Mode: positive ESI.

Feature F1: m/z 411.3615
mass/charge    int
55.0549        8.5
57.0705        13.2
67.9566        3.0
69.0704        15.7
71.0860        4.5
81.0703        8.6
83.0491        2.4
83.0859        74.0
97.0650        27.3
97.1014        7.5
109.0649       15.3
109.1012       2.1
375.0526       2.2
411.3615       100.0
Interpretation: Tentatively Stigmasta-4,22-dien-3-one, CCC(C=CC(C)C1CCC2C3CCC4=CC(=O)CCC4(C)C3CCC12C)C(C)C (C29H46O, [M+H]+). Estimated probability 0.58. Eluted at 17.6 min.
Annotated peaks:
- m/z 55.0549 C4H7+
- m/z 57.0705 C4H9+
- m/z 69.0704 C5H9+
- m/z 71.0860 C5H11+
- m/z 81.0703 C6H9+
- m/z 83.0859 C6H11+
- m/z 97.0650 C6H9O+
- m/z 97.1014 C7H13+
- m/z 109.0649 C7H9O+
- m/z 411.3615 precursor
Candidates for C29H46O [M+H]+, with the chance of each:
- Stigmasta-4,22-dien-3-one, CCC(C=CC(C)C1CCC2C3CCC4=CC(=O)CCC4(C)C3CCC12C)C(C)C: 0.58
- not listed: 0.42

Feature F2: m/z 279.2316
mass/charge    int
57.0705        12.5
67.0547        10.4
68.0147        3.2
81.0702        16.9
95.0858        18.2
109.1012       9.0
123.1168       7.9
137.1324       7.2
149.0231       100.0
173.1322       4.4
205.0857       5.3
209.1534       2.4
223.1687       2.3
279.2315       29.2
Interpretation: Ion formula C18H31O2+; adduct and structure open. Much of the strong signal is not assigned to this ion. Eluted at 17.7 min.

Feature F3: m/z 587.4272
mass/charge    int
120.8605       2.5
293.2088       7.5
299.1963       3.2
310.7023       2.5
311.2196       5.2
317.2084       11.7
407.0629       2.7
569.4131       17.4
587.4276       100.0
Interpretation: Tentative composition C34H60NaO6+. Eluted at 18.1 min.

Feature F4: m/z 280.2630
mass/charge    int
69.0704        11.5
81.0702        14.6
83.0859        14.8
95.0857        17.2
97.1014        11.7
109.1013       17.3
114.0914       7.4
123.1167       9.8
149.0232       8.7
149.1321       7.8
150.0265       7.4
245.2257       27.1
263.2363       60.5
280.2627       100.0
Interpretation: Likely formula C18H33NO ([M+H]+, ion C18H34NO+). Estimated probability 0.85. Eluted at 18.2 min.
Annotated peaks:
- m/z 69.0704 C5H9+
- m/z 81.0702 C6H9+
- m/z 83.0859 C6H11+
- m/z 95.0857 C7H11+
- m/z 97.1014 C7H13+
- m/z 109.1013 C8H13+
- m/z 114.0914 C6H12NO+
- m/z 123.1167 C9H15+
- m/z 149.1321 C11H17+
- m/z 245.2257 C18H29+ (H2O + NH3 lost)
- m/z 263.2363 C18H31O+ (NH3 lost)
- m/z 280.2627 precursor

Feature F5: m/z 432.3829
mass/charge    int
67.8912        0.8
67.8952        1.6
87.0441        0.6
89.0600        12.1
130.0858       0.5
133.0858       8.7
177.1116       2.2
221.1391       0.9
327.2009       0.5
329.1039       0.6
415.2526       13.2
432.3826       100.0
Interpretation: Ion formula C28H50NO2+; adduct and structure open. This scan alone may not settle the call. Eluted at 18.2 min.

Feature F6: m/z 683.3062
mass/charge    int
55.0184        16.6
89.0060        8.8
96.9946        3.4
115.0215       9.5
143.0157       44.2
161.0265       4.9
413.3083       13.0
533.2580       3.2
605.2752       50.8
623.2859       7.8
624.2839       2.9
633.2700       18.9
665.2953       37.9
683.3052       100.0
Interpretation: Tentative composition C38H43N4O8+. Estimated probability 0.57. Eluted at 18.4 min.
Annotated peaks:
- m/z 55.0184 C3H3O+
- m/z 413.3083 C30H39N+•
- m/z 605.2752 C36H37N4O5+ (C2H6O3 lost)
- m/z 623.2859 C36H39N4O6+ (C2H4O2 lost)
- m/z 633.2700 C37H37N4O6+ (CH6O2 lost)
- m/z 665.2953 C38H41N4O7+ (H2O lost)
- m/z 683.3052 precursor
Candidates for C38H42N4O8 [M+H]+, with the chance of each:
- CCC1=C(C)c2cc3[nH]c(cc4[nH]c(cc5nc(cc1n2)C(CC)=C5C)c(C)c4C(CC(=O)O)C(=O)OC)c(C(CC(=O)O)C(=O)OC)c3C: 0.08
- C=Cc1c(C)c2cc3nc(c(C(=O)C(=O)OC)c4[nH]c(cc5nc(cc1[nH]2)C(C)=C5C(C)O)c(C)c4C(=O)OC)C(CCCC(=O)OC)C3C (in silico): 0.03
- not listed: 0.89

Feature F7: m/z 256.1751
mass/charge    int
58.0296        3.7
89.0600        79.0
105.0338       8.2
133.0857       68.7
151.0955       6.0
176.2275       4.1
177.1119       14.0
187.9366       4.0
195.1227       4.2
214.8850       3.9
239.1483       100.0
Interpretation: Likely pentaethylene glycol, OCCOCCOCCOCCOCCO or a close isomer (C10H22O6, [M+NH4]+). Estimated probability 0.75. Eluted at 18.4 min.
Annotated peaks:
- m/z 89.0600 C4H9O2+
- m/z 105.0338 C7H5O+
- m/z 133.0857 C6H13O3+
- m/z 151.0955 C6H15O4+
- m/z 177.1119 C8H17O4+ (C2H9NO2 lost)
- m/z 195.1227 C8H19O5+ (C2H7NO lost)
- m/z 239.1483 C10H23O6+ (NH3 lost)
Candidates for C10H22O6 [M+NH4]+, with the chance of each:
- pentaethylene glycol, OCCOCCOCCOCCOCCO: 0.45
- not listed: 0.55

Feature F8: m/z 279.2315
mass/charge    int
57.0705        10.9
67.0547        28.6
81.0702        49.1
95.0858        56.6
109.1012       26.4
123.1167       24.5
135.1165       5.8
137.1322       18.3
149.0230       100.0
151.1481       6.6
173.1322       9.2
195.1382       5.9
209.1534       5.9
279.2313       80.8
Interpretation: Ion formula C18H31O2+; adduct and structure open. Estimated probability 1.00. Eluted at 18.5 min.
Annotated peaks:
- m/z 57.0705 C4H9+
- m/z 67.0547 C5H7+
- m/z 81.0702 C6H9+
- m/z 95.0858 C7H11+
- m/z 109.1012 C8H13+
- m/z 123.1167 C9H15+
- m/z 135.1165 C10H15+
- m/z 137.1322 C10H17+
- m/z 151.1481 C11H19+
- m/z 195.1382 C12H19O2+ (C6H12 lost)
- m/z 209.1534 C13H21O2+ (C5H10 lost)
- m/z 279.2313 precursor

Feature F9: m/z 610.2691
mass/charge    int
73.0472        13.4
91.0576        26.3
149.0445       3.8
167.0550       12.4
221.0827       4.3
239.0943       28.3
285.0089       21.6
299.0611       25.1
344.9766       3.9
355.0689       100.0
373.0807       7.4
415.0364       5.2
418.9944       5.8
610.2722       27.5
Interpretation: Reads as siloxane background ion. Estimated probability 0.95. Eluted at 18.6 min.

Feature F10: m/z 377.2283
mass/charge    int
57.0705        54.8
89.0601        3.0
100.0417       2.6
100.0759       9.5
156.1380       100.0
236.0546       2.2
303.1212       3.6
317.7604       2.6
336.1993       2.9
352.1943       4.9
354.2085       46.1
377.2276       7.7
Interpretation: Fragments with one fitting formula: 156.1380 C9H18NO+, 100.0759 C5H10NO+. Eluted at 19.1 min.

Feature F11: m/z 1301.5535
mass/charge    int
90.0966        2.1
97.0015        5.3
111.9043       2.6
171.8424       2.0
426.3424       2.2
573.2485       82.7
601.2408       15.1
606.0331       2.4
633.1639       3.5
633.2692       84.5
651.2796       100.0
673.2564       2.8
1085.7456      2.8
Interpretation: Ion formula C74H77N8O14+; adduct and structure open. This ion alone may not settle the call. Much of the strong signal is not assigned to this ion. Eluted at 19.1 min.

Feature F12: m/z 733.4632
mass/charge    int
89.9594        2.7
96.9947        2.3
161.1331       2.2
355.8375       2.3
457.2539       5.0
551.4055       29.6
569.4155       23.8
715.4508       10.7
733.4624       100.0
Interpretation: Unassigned. Eluted at 19.1 min.

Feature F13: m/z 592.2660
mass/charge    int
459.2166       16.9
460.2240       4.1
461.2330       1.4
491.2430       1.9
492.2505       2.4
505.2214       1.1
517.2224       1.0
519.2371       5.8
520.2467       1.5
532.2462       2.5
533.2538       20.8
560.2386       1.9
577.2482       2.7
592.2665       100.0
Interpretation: Ranked ion formulas (unconfirmed): C30H43NO9P+ (86% of fragment height). Mass differences fit C2H4O2 to 532.2462, C5H8O4 to 460.2240. Eluted at 19.2 min.

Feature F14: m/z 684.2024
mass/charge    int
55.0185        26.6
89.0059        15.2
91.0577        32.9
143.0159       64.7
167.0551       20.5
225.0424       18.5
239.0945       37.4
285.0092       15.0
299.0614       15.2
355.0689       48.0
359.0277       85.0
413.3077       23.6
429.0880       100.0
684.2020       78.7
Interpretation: Reads as siloxane background ion. This scan alone may not settle the call. Estimated probability 0.93. Eluted at 19.4 min.

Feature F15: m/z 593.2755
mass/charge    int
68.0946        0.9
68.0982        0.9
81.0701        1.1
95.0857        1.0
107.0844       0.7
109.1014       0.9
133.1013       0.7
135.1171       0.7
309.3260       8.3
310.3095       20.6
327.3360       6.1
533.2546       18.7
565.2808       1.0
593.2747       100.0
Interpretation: Ranked ion formulas (unconfirmed): C22H45N2O16+ (83% of fragment height). If C22H45N2O16+: assigned ions: 565.2808 C21H45N2O15+, 533.2546 C20H41N2O14+, 109.1014 C8H13+, 95.0857 C7H11+, 81.0701 C6H9+. Mass differences fit C2H4O2 to 533.2546. Eluted at 19.8 min.

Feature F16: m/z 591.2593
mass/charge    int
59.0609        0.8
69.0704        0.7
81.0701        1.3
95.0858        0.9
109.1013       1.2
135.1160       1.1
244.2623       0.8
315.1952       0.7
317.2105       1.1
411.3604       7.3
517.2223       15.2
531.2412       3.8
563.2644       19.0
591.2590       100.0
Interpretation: Tentative composition C35H35N4O5+. Estimated probability 0.55. Eluted at 20.1 min.
Annotated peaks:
- m/z 59.0609 C2H7N2+
- m/z 81.0701 C6H9+
- m/z 95.0858 C7H11+
- m/z 109.1013 C8H13+
- m/z 135.1160 C10H15+
- m/z 517.2223 C32H29N4O3+ (C3H6O2 lost)
- m/z 563.2644 C34H35N4O4+ (CO lost)
- m/z 591.2590 precursor

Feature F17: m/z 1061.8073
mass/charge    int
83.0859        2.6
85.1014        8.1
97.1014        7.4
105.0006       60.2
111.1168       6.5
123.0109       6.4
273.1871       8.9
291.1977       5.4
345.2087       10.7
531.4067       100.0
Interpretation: Tentative composition C60H117O10S2+. Much of the strong signal is not assigned to this ion. Eluted at 20.3 min.

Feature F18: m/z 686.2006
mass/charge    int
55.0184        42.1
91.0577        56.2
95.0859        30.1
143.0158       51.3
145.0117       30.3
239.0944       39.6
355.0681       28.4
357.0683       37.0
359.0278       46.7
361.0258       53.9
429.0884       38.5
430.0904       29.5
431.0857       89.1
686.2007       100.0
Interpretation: Fragments with one fitting formula: 95.0859 C7H11+. Eluted at 20.6 min.

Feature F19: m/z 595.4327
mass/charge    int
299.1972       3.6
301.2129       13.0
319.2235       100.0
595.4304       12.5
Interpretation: Tentative composition C36H60NaO5+. Likely class: Prenol lipids. Estimated probability 0.77. Eluted at 20.7 min.
Annotated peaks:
- m/z 301.2129 C18H30NaO2+
- m/z 319.2235 C18H32NaO3+
- m/z 595.4304 precursor

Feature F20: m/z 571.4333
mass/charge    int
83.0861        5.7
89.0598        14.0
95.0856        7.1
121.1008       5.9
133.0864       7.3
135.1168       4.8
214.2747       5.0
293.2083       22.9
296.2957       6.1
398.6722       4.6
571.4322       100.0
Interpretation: Fragments with one fitting formula: 135.1168 C10H15+, 121.1008 C9H13+, 95.0856 C7H11+, 89.0598 C4H9O2+. Possible markers: 89.0598 (polyethylene glycol unit). Eluted at 20.9 min.

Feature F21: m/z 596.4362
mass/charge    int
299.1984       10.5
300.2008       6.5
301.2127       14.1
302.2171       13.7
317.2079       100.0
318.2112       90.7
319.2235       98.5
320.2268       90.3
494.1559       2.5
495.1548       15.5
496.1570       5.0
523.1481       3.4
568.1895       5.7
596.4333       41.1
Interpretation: Likely formula C36H60O5 ([M+Na]+, ion C36H60NaO5+). The selected precursor is its M+1 isotope peak. Estimated probability 0.76. Eluted at 20.9 min.

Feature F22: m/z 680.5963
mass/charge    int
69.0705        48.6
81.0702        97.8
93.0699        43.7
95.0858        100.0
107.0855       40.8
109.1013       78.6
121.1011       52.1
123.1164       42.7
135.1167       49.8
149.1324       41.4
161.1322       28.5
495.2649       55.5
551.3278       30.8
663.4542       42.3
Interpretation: Likely formula C45H74O3 ([M+NH4]+, ion C45H78NO3+). Estimated probability 0.72. Eluted at 21.4 min.
Annotated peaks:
- m/z 69.0705 C5H9+
- m/z 81.0702 C6H9+
- m/z 93.0699 C7H9+
- m/z 95.0858 C7H11+
- m/z 107.0855 C8H11+
- m/z 109.1013 C8H13+
- m/z 121.1011 C9H13+
- m/z 123.1164 C9H15+
- m/z 135.1167 C10H15+
- m/z 149.1324 C11H17+
- m/z 161.1322 C12H17+

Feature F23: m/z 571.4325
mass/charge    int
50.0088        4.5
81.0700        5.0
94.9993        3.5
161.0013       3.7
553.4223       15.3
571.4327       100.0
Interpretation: Mass differences fit H2O to 553.4223. Fragments with one fitting formula: 81.0700 C6H9+. Eluted at 21.5 min.

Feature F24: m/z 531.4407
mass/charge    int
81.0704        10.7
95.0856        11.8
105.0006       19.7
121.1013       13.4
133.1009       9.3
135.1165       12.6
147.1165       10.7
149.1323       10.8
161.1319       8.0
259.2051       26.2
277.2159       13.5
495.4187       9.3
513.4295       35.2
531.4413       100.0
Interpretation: Tentative composition C34H59O4+. Estimated probability 0.69. Eluted at 21.5 min.
Annotated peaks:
- m/z 81.0704 C6H9+
- m/z 95.0856 C7H11+
- m/z 121.1013 C9H13+
- m/z 133.1009 C10H13+
- m/z 135.1165 C10H15+
- m/z 147.1165 C11H15+
- m/z 149.1323 C11H17+
- m/z 161.1319 C12H17+
- m/z 259.2051 C18H27O+
- m/z 277.2159 C18H29O2+
- m/z 495.4187 C34H55O2+ (2 H2O lost)
- m/z 513.4295 C34H57O3+ (H2O lost)
- m/z 531.4413 precursor

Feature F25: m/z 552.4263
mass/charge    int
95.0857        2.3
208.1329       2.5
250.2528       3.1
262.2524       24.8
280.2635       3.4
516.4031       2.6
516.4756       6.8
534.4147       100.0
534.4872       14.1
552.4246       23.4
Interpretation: Ranked ion formulas (unconfirmed): C32H58NO6+ (74% of fragment height). Top candidate: [M+H]+ of C32H57NO6. If C32H58NO6+: assigned ions: 534.4147 C32H56NO5+, 262.2524 C18H32N+. Eluted at 21.6 min.

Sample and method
Species: Solanum asperum
MS platform: Q Exactive Plus
Preparation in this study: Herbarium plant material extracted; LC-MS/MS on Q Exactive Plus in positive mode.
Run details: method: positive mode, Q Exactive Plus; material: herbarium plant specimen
Data set: RFA Herbarium Solanum samples 2018
